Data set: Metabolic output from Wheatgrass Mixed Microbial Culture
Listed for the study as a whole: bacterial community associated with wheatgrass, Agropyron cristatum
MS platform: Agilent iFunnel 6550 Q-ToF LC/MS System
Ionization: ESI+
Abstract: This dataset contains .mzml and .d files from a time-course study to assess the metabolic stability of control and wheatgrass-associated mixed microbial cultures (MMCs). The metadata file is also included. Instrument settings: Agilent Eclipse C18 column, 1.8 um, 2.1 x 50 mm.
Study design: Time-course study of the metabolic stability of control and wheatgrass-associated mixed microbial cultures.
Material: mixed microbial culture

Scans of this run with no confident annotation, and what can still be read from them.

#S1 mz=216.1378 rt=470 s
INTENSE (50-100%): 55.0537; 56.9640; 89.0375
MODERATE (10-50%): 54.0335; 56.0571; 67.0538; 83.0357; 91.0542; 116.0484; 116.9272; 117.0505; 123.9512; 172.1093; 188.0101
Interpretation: Likely formula C14H17NO ([M+H]+, ion C14H18NO+). Some main peaks are unassigned, so the spectrum may be mixed.

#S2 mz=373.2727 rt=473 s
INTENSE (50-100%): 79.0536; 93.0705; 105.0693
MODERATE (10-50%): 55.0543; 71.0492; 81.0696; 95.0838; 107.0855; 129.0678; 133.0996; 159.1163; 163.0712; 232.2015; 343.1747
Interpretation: Tentative composition C24H37O3+.

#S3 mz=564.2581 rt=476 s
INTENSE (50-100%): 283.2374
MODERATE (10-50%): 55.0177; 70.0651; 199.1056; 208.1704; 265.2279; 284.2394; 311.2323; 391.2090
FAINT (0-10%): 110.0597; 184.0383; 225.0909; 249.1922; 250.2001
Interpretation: Low-mass fragments fit 110.0597 C6H8NO+, 70.0651 C4H8N+, 55.0177 C3H3O+. No formula scored well. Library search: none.

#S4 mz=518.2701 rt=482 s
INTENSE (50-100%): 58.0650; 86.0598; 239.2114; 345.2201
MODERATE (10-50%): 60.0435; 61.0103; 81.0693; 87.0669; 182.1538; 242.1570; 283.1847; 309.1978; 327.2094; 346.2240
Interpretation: Low-mass fragments fit 86.0598 C4H8NO+, 81.0693 C6H9+, 60.0435 C2H6NO+, 58.0650 C3H8N+. No formula scored well. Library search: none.

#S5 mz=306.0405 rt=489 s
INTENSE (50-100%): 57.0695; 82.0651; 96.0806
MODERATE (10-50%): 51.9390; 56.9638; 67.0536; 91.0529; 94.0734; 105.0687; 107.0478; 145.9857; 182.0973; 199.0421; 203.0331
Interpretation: Low-mass fragments fit 96.0806 C6H10N+, 82.0651 C5H8N+, 67.0536 C5H7+, 57.0695 C4H9+. No formula scored well. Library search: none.

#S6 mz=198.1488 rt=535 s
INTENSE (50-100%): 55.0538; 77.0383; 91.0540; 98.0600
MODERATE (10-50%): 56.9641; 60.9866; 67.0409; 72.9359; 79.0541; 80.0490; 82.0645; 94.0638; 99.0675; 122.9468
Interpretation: Likely formula C11H19NO2 ([M+H]+, ion C11H20NO2+). (p = 0.79).
Annotated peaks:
55.0538 C4H7+
77.0383 C6H5+
79.0541 C6H7+
80.0490 C5H6N+
82.0645 C5H8N+
91.0540 C7H7+
98.0600 C5H8NO+

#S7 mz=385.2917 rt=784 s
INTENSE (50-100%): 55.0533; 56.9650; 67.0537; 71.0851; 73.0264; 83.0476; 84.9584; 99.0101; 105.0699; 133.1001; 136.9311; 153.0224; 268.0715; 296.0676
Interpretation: Low-mass fragments fit 105.0699 C8H9+, 71.0851 C5H11+, 67.0537 C5H7+, 55.0533 C4H7+. No formula scored well. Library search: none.

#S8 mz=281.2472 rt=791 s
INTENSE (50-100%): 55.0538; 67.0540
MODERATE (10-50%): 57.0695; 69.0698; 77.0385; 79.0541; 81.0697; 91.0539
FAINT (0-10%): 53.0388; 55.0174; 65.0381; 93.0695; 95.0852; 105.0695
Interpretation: A weak lead: FA 18:2, C18H32O2, [M+H]+. (p = 0.52).
Annotated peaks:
53.0388 C4H5+
55.0174 C3H3O+
55.0538 C4H7+
57.0695 C4H9+
65.0381 C5H5+
67.0540 C5H7+
69.0698 C5H9+
77.0385 C6H5+
79.0541 C6H7+
81.0697 C6H9+
91.0539 C7H7+
93.0695 C7H9+
95.0852 C7H11+
105.0695 C8H9+

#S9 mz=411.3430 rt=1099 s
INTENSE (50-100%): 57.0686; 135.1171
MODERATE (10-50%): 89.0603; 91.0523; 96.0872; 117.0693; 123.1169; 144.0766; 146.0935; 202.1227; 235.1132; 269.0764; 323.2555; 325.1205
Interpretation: Low-mass fragments fit 144.0766 C5H10N3O2+, 135.1171 C10H15+, 123.1169 C9H15+, 117.0693 C9H9+. No formula scored well. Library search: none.

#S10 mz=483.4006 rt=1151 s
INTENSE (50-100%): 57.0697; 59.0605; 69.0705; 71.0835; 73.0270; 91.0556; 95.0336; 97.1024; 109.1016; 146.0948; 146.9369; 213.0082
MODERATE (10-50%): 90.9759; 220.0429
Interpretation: Low-mass fragments fit 109.1016 C8H13+, 69.0705 C5H9+, 59.0605 C2H7N2+, 57.0697 C4H9+. No formula scored well. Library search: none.

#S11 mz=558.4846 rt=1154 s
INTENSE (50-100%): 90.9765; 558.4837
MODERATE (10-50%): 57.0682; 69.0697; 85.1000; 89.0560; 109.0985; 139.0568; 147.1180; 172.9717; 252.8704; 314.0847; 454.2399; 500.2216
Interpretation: Low-mass fragments fit 69.0697 C5H9+. No formula scored well. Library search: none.

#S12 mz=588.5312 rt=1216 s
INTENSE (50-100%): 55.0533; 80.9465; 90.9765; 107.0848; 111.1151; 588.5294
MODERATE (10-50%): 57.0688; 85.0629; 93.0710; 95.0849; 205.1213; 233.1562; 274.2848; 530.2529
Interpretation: Low-mass fragments fit 107.0848 C8H11+, 95.0849 C7H11+. No formula scored well. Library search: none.
